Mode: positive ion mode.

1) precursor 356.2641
282.1705, 100
133.0858, 89 "C6H13O3+"
117.0910, 67 "C6H13O2+"
Result: Likely formula C16H34O7 ([M+NH4]+, ion C16H38NO7+). Likely class: Organooxygen compounds. This scan alone may not settle the call. (p = 0.80). Retention 233 s.

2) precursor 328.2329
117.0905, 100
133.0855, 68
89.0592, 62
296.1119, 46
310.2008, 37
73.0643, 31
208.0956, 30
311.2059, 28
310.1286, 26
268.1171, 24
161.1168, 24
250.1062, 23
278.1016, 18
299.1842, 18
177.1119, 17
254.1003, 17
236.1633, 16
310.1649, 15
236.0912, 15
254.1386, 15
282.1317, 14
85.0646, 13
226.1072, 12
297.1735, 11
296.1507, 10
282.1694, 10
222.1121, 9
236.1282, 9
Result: Best ion formula, uncertain: C14H34NO7+. This scan alone may not settle the call. Retention 233 s.

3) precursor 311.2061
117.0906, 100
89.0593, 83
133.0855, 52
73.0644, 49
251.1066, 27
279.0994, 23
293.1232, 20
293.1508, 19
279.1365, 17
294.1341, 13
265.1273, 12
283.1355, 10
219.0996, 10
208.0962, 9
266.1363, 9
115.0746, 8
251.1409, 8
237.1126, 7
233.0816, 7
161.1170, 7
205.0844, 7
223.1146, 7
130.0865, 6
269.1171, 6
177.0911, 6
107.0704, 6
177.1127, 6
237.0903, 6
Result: Tentative formulas, best first: C14H31O7+, score 0.52. Top candidate: [M+H]+ of C14H30O7. Assuming C14H31O7+: fragment formulas: 161.1170 C8H17O3+, 133.0855 C6H13O3+, 117.0906 C6H13O2+, 115.0746 C6H11O2+, 107.0704 C4H11O3+, 89.0593 C4H9O2+, 73.0644 C4H9O+. Retention 233 s.

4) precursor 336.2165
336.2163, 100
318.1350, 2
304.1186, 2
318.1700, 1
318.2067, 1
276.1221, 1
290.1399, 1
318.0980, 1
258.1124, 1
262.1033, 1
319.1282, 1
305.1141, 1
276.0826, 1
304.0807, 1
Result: Reads as calcium adduct ion (CaC13H34N3O4+). (p = 0.58). Retention 238 s.

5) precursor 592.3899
133.0854, 100 "C6H13O3+"
89.0592, 91 "C4H9O2+"
177.1116, 21 "C8H17O4+"
87.0435, 9 "C4H7O2+"
134.0890, 6
107.0697, 6 "C4H11O3+"
131.0697, 5 "C6H11O3+"
90.0623, 4
175.0959, 3
178.1154, 3
130.0857, 2
Result: Likely formula C26H54O13 ([M+NH4]+, ion C26H58NO13+). Likely class: Organooxygen compounds. (p = 0.77). Retention 242 s.
Candidates for C26H54O13 [M+NH4]+, with the chance of each: CCOCCOCCOCCOCCOCCOCCOCCOCCOCCOCCOCCOCCO 0.43 | OCCOCCOCCOCCOCCOCCCCOCCOCCOCCOCCOCCOCCO 0.05 | something else 0.52

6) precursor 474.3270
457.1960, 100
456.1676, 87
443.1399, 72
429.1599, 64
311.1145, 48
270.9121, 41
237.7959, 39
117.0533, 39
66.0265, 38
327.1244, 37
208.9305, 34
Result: Ion formula C21H48NO10+; adduct and structure open. This scan alone may not settle the call. Retention 245 s.

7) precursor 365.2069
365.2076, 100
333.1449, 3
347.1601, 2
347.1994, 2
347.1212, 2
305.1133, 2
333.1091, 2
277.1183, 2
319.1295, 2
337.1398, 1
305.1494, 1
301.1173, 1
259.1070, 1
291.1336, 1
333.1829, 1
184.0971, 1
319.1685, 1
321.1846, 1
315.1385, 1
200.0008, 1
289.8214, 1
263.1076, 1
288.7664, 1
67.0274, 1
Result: Best ion formula, uncertain: C19H29N2O5+. This ion alone may not settle the call. Retention 245 s.

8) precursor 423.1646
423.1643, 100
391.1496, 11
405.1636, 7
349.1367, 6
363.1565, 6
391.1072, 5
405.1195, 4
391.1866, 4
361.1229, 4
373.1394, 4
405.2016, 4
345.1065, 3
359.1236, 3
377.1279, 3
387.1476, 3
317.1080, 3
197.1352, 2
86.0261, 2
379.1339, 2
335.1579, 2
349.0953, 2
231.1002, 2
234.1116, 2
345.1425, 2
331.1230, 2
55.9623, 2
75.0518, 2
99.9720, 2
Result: Ion formula C21H27O9+; adduct and structure open. This scan alone may not settle the call. Retention 247 s.

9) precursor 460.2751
117.0542, 100 "C5H9O3+"
133.0855, 32 "C6H13O3+ from *CCOCCOCCO"
89.0592, 27 "C4H9O2+ from *CCOCCO"
161.0804, 13 "C7H13O4+"
177.1117, 8 "C8H17O4+ from *CCOCCOCCOCCO"
460.2686, 5 "C19H42NO11+ precursor"
87.0437, 3
59.0488, 3
107.0699, 2
175.0959, 2
Result: Likely COC(=O)COCCOCCOCCOCCOCCOCCOCCOCCO (C19H38O11, [M+NH4]+). Likely class: Carboxylic acids and derivatives. (p = 0.74). Retention 248 s.
Candidates for C19H38O11 [M+NH4]+, with the chance of each: COC(=O)COCCOCCOCCOCCOCCOCCOCCOCCO 0.74 | O=C(O)CCOCCOCCOCCOCCOCCOCCOCCOCCO 0.05 | something else 0.21

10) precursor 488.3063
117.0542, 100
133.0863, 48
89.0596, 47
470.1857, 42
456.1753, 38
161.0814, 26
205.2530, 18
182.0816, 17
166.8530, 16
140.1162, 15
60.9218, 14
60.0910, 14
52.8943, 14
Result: Ion formula C21H46NO11+; adduct and structure open. This scan alone may not settle the call. Retention 248 s.

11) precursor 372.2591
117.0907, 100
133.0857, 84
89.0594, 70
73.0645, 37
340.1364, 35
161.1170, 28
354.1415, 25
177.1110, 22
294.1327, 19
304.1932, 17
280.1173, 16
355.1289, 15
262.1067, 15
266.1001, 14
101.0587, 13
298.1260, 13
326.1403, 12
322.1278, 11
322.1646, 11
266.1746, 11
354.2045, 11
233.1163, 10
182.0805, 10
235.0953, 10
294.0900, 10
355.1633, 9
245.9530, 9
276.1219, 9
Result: Fragments with one fitting formula: 161.1170 C8H17O3+, 133.0857 C6H13O3+, 117.0907 C6H13O2+, 89.0594 C4H9O2+, 73.0645 C4H9O+. Retention 249 s.

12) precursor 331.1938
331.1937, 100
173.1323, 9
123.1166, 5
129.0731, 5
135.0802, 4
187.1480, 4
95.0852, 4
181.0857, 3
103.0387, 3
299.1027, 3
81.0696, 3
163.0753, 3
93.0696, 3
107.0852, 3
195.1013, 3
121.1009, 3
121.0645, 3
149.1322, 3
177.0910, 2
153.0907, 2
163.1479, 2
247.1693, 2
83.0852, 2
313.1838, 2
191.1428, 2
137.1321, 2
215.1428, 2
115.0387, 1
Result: Tentative formulas, best first: C17H31O4S+, score 0.87. Top candidate: [M+H]+ of C17H30O4S. Assuming C17H31O4S+: fragments: 247.1693 C16H23O2+, 215.1428 C15H19O+, 195.1013 C11H15O3+, 191.1428 C13H19O+, 187.1480 C14H19+, 181.0857 C10H13O3+, 177.0910 C11H13O2+, 173.1323 C13H17+, 163.1479 C12H19+, 163.0753 C10H11O2+, 153.0907 C9H13O2+, 149.1322 C11H17+, 137.1321 C10H17+, 135.0802 C9H11O+, 129.0731 C7H13S+, 123.1166 C9H15+, 121.1009 C9H13+, 121.0645 C8H9O+, 115.0387 C5H7O3+, 107.0852 C8H11+, 103.0387 C4H7O3+, 95.0852 C7H11+, 93.0696 C7H9+, 83.0852 C6H11+, 81.0696 C6H9+. Retention 253 s.

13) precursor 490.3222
103.0749, 100 "C5H11O2+ from *CCOCCOC"
133.0855, 83 "C6H13O3+"
89.0593, 75 "C4H9O2+"
147.1012, 46 "C7H15O3+ from *CCOCCOCCOC"
59.0488, 25 "C3H7O+"
177.1117, 20 "C8H17O4+"
87.0437, 6 "C4H7O2+"
107.0700, 5 "C4H11O3+ from *OCCOCCO"
131.0697, 3
117.0904, 3
Result: Likely COCCOCCOCCOCCOCCOCCOCCOCCOCCOCCO (C21H44O11, [M+NH4]+). Likely class: Organooxygen compounds. (p = 0.75). Retention 254 s.
Candidates for C21H44O11 [M+NH4]+, with the chance of each: COCCOCCOCCOCCOCCOCCOCCOCCOCCOCCO 0.75 | something else 0.25

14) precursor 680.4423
89.0593, 100 "C4H9O2+"
133.0855, 93 "C6H13O3+"
177.1118, 22 "C8H17O4+"
87.0436, 14 "C4H7O2+"
107.0701, 8 "C4H11O3+"
134.0896, 6
131.0702, 5 "C6H11O3+"
130.0866, 4
175.0958, 4
647.3968, 3
87.0812, 3
247.0976, 2
117.0904, 2
527.4268, 2
219.1213, 2
507.2840, 2
318.8192, 2
222.8000, 2
371.3733, 2
113.1069, 2
445.9383, 2
224.1658, 2
221.1402, 2
Result: Likely formula C30H62O15 ([M+NH4]+, ion C30H66NO15+). Likely class: Organooxygen compounds. (p = 0.86). Retention 259 s.
Candidates for C30H62O15 [M+NH4]+, with the chance of each: CCOCCOCCOCCOCCOCCOCCOCCOCCOCCOCCOCCOCCOCCOCCO 0.43 | OCCOCCOCCOCCOCCOCCOCCCCOCCOCCOCCOCCOCCOCCOCCO 0.17 | something else 0.40

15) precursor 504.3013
117.0542, 100 "C5H9O3+"
133.0855, 30 "C6H13O3+ from *CCOCCOCCO"
89.0592, 25 "C4H9O2+ from *CCOCCO"
161.0804, 13 "C7H13O4+"
177.1115, 7 "C8H17O4+ from *CCOCCOCCOCCO"
87.0436, 4
59.0488, 3
131.0701, 2
Result: Likely COC(=O)COCCOCCOCCOCCOCCOCCOCCOCCOCCO (C21H42O12, [M+NH4]+). Likely class: Carboxylic acids and derivatives. (p = 0.79). Retention 259 s.
Candidates for C21H42O12 [M+NH4]+, with the chance of each: COC(=O)COCCOCCOCCOCCOCCOCCOCCOCCOCCO 0.79 | something else 0.21

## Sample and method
Source given for the study: environmental samples
Mass spectrometer: LTQ Orbitrap Elite
Study design: Coastal water and aerosol were sampled near a polluted river mouth and a reference pier to test whether coastal water pollution transfers to the air in sea spray aerosol. Non-targeted LC-MS/MS profiled dissolved organic matter in water and aerosol extracts from several sites.
Site: Border Field
Latitude and longitude as deposited: 32.54 N, 117.13 W
Method: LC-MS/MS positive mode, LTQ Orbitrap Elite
Setting: surf zone
Material: seawater or river water
Extract: PPL solid-phase extraction
Study: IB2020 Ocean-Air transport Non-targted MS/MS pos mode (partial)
